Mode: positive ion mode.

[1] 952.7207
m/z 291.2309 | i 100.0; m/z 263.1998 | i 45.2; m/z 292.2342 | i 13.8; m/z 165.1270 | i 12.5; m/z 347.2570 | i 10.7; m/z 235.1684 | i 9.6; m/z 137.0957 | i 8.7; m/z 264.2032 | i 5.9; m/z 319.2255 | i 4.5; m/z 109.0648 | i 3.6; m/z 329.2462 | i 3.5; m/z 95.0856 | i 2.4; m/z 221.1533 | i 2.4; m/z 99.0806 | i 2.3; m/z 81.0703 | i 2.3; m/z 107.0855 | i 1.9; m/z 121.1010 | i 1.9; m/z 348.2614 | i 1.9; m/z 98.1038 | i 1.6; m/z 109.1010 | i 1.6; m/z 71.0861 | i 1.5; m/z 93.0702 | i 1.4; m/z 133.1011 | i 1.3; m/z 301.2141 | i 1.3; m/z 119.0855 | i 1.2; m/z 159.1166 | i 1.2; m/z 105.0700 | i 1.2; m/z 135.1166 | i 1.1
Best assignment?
Fragments with one fitting formula: 165.1270 C11H17O+, 137.0957 C9H13O+. RT 562 s.

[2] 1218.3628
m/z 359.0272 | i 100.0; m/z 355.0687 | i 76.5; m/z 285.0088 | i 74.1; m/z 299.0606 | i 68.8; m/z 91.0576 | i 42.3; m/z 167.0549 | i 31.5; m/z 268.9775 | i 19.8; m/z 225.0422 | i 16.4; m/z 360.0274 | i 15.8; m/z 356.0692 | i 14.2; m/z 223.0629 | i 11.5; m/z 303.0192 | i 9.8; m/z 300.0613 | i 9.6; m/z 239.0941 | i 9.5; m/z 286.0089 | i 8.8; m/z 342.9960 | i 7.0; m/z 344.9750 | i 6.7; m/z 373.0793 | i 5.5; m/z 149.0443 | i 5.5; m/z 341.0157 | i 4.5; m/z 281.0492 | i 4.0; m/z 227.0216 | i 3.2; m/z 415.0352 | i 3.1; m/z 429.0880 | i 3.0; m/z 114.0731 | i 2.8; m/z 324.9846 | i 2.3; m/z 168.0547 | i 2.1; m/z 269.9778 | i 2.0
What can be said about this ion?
Likely siloxane background ion. RT 563 s.

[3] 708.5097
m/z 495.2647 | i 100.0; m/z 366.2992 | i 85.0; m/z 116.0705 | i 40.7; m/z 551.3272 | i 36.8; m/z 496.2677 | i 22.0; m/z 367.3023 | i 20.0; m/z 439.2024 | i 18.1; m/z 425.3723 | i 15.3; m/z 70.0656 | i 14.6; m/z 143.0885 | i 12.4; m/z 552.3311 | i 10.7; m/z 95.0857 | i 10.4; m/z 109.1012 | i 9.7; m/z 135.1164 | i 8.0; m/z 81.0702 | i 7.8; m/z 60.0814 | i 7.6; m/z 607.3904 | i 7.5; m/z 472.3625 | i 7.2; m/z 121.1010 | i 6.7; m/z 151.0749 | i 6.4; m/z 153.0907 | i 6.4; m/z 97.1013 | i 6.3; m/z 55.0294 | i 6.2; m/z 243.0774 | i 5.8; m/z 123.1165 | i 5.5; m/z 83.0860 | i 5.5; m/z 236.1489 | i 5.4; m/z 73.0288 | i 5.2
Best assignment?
Fragments with one fitting formula: 135.1164 C10H15+, 116.0705 C5H10NO2+, 109.1012 C8H13+, 97.1013 C7H13+, 95.0857 C7H11+, 83.0860 C6H11+, 81.0702 C6H9+, 73.0288 C3H5O2+, 70.0656 C4H8N+, 55.0294 C2H3N2+. RT 568 s.

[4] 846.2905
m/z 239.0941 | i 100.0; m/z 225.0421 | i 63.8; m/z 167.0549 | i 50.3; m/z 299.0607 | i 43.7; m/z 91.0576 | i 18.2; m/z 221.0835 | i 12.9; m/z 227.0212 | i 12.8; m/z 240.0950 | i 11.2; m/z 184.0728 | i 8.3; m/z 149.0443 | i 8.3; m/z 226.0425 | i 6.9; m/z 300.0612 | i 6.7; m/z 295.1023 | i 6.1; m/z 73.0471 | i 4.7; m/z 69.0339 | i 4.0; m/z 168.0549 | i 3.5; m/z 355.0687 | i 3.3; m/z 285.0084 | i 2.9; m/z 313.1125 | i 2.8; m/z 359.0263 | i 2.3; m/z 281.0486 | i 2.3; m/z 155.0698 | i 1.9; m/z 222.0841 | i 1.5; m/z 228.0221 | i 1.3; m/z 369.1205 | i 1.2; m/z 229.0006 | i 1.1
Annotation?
Likely siloxane background ion. RT 564 s.

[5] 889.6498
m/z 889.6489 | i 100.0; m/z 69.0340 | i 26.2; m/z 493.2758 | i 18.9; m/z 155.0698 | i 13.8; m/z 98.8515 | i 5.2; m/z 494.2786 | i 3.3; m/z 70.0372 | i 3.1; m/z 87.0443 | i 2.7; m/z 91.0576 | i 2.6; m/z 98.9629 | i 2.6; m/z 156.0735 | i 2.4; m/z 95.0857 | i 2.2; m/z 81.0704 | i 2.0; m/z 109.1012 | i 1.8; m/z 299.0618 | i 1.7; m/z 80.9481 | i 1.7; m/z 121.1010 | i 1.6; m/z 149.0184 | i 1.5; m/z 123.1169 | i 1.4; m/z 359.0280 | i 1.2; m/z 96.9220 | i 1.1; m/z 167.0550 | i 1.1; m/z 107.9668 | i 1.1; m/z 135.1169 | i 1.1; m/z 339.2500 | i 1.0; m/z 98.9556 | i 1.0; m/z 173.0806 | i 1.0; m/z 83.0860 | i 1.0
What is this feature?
Fragments with one fitting formula: 155.0698 C8H11O3+, 109.1012 C8H13+, 95.0857 C7H11+, 87.0443 C4H7O2+, 81.0704 C6H9+, 69.0340 C4H5O+. RT 568 s.

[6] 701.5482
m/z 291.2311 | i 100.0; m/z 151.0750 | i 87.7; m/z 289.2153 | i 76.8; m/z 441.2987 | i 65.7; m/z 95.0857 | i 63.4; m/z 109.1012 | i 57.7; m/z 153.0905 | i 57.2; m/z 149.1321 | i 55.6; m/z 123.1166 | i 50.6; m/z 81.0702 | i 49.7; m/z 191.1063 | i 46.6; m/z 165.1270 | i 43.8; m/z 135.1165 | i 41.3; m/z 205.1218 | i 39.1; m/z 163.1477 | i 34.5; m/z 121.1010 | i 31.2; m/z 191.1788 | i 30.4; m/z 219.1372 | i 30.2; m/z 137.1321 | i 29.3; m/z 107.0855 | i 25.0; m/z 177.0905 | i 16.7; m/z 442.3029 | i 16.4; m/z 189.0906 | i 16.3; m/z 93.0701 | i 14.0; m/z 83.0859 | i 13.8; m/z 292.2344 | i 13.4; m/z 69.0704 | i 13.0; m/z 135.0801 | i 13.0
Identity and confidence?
Tentative formulas, best first: C47H73O4+, score 0.67. Top candidate: [M+H]+ of C47H72O4. Assuming C47H73O4+: fragments: 441.2987 C28H41O4+, 291.2311 C19H31O2+, 289.2153 C19H29O2+, 219.1372 C14H19O2+, 205.1218 C13H17O2+, 191.1788 C14H23+, 191.1063 C12H15O2+, 189.0906 C12H13O2+, 177.0905 C11H13O2+, 165.1270 C11H17O+, 163.1477 C12H19+, 153.0905 C9H13O2+, 151.0750 C9H11O2+, 149.1321 C11H17+, 137.1321 C10H17+, 135.1165 C10H15+, 135.0801 C9H11O+, 109.1012 C8H13+, 107.0855 C8H11+, 95.0857 C7H11+, 93.0701 C7H9+, 83.0859 C6H11+, 81.0702 C6H9+, 69.0704 C5H9+. RT 563 s.

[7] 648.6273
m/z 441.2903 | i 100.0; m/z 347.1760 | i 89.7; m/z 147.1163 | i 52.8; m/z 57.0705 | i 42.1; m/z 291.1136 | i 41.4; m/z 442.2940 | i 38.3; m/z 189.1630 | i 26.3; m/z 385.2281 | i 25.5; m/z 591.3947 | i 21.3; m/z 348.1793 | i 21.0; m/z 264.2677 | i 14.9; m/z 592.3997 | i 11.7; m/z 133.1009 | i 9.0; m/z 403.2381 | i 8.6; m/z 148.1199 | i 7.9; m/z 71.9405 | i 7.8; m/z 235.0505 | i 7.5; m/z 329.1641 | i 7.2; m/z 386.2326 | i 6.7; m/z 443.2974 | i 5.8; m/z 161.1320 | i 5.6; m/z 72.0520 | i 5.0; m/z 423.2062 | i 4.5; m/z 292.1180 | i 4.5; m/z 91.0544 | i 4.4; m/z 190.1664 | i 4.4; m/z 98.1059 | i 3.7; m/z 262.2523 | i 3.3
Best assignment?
Fragments with one fitting formula: 161.1320 C12H17+, 147.1163 C11H15+, 133.1009 C10H13+. RT 566 s.

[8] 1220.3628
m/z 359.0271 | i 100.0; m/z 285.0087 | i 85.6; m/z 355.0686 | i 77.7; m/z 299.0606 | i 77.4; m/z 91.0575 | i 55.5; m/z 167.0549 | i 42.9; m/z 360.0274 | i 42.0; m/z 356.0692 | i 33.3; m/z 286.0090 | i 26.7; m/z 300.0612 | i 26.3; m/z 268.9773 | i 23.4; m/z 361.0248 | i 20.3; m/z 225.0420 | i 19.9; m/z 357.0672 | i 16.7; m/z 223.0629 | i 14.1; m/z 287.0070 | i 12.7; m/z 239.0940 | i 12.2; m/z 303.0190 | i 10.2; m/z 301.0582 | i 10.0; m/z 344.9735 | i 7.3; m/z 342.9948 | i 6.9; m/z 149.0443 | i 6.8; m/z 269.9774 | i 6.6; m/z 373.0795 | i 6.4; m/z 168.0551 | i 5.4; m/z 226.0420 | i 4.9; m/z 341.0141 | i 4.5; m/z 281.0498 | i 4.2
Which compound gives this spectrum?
Likely siloxane background ion. RT 564 s.

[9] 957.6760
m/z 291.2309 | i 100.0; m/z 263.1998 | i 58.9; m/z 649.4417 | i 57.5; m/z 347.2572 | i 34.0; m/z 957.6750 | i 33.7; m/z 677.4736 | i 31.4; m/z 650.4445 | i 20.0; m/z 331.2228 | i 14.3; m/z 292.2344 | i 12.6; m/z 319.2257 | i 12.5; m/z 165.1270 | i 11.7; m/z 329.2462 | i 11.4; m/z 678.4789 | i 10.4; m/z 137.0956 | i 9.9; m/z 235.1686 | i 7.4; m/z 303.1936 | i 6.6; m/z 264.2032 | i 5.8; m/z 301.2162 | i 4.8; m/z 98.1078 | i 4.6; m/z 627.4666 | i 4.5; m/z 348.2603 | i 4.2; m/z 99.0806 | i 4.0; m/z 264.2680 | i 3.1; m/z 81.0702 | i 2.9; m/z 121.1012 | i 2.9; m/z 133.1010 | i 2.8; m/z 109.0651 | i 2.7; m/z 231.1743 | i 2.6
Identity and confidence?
Fragments with one fitting formula: 165.1270 C11H17O+, 137.0956 C9H13O+. RT 563 s.

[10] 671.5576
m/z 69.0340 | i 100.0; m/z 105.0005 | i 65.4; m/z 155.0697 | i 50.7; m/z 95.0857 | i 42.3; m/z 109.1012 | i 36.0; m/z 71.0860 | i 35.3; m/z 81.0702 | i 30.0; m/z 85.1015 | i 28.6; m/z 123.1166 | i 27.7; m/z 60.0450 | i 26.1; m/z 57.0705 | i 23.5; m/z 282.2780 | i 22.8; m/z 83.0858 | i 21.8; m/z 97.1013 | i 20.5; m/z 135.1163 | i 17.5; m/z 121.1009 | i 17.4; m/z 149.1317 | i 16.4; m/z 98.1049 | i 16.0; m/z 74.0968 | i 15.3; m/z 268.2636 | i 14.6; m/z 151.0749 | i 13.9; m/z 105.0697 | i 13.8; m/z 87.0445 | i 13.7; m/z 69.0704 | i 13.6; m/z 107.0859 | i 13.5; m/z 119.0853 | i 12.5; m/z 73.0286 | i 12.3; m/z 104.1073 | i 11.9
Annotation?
Fragments with one fitting formula: 135.1163 C10H15+, 119.0853 C9H11+, 109.1012 C8H13+, 107.0859 C8H11+, 105.0697 C8H9+, 104.1073 C5H14NO+, 97.1013 C7H13+, 95.0857 C7H11+, 87.0445 C4H7O2+, 85.1015 C6H13+, 83.0858 C6H11+, 81.0702 C6H9+, 74.0968 C4H12N+, 73.0286 C3H5O2+, 71.0860 C5H11+, 69.0704 C5H9+, 69.0340 C4H5O+. RT 562 s.

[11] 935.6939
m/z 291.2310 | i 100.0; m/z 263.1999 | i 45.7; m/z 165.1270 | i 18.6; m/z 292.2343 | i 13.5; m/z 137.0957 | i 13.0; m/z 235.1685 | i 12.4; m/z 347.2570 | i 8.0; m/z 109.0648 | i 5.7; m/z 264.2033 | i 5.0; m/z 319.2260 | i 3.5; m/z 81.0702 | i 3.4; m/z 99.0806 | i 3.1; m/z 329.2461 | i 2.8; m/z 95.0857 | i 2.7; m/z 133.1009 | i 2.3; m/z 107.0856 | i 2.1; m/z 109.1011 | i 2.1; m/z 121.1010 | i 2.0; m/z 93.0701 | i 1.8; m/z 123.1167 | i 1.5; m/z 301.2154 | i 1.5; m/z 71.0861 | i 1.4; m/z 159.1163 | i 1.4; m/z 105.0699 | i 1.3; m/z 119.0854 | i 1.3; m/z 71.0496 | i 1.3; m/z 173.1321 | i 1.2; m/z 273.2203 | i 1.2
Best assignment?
Fragments with one fitting formula: 165.1270 C11H17O+, 137.0957 C9H13O+, 109.0648 C7H9O+. RT 562 s.

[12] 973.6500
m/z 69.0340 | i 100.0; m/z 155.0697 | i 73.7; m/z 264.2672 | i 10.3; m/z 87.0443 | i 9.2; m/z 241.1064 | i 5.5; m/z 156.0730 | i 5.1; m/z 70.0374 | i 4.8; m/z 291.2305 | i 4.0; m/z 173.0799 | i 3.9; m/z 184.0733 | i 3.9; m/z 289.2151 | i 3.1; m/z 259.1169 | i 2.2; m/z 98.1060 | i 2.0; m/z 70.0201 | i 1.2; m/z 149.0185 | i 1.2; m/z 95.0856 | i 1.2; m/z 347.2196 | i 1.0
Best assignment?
Fragments with one fitting formula: 87.0443 C4H7O2+, 69.0340 C4H5O+. RT 563 s.

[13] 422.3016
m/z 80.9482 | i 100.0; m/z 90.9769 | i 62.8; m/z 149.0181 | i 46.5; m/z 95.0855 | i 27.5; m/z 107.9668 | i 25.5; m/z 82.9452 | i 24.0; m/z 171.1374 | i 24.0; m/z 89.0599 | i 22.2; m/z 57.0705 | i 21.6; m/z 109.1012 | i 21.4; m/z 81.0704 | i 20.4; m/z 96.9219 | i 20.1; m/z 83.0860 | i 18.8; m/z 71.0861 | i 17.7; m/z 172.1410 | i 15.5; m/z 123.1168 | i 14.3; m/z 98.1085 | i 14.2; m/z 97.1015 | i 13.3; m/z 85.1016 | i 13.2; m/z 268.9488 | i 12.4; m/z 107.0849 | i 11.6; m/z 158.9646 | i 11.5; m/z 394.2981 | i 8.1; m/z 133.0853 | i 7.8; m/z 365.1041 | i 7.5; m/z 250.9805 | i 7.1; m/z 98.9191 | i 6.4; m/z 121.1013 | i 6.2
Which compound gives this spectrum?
Fragments with one fitting formula: 109.1012 C8H13+, 97.1015 C7H13+, 95.0855 C7H11+, 89.0599 C4H9O2+, 85.1016 C6H13+, 83.0860 C6H11+, 81.0704 C6H9+. RT 562 s.

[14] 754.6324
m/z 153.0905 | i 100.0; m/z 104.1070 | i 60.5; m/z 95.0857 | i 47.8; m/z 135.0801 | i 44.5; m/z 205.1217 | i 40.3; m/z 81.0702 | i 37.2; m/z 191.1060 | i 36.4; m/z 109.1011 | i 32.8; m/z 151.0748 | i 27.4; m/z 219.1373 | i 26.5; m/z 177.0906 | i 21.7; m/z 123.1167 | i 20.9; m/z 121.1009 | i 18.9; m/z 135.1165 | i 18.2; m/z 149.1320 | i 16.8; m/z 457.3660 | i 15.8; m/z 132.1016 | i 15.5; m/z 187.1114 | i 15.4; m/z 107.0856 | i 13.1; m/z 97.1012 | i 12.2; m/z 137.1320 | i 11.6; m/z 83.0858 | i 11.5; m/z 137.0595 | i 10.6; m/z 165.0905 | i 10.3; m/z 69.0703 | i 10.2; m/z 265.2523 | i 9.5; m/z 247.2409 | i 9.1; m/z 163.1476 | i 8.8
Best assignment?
Tentative formulas, best first: C48H84NO5+, score 0.83. Assuming C48H84NO5+: peaks explained: 457.3660 C30H49O3+, 265.2523 C18H33O+, 219.1373 C14H19O2+, 205.1217 C13H17O2+, 191.1060 C12H15O2+, 187.1114 C13H15O+, 177.0906 C11H13O2+, 165.0905 C10H13O2+, 163.1476 C12H19+, 153.0905 C9H13O2+, 151.0748 C9H11O2+, 149.1320 C11H17+, 137.1320 C10H17+, 137.0595 C8H9O2+, 135.1165 C10H15+, 135.0801 C9H11O+, 109.1011 C8H13+, 107.0856 C8H11+, 97.1012 C7H13+, 95.0857 C7H11+, 83.0858 C6H11+, 81.0702 C6H9+, 69.0703 C5H9+. RT 567 s.

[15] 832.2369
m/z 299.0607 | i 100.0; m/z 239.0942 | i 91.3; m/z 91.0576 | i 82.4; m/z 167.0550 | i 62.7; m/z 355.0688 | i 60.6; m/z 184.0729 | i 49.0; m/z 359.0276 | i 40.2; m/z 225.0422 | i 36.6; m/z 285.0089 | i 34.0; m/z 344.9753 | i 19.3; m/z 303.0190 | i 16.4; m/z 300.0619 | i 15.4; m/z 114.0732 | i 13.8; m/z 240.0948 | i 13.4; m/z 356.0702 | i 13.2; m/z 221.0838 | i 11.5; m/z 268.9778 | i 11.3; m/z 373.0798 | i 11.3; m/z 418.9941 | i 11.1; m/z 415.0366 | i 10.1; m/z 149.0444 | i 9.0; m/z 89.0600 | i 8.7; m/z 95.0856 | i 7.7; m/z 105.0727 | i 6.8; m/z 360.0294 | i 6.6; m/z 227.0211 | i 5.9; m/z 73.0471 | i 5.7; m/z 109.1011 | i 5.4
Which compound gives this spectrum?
Likely siloxane background ion. RT 567 s.

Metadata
Mass spectrometer: Q Exactive Plus
Run type: pooled QC
Study: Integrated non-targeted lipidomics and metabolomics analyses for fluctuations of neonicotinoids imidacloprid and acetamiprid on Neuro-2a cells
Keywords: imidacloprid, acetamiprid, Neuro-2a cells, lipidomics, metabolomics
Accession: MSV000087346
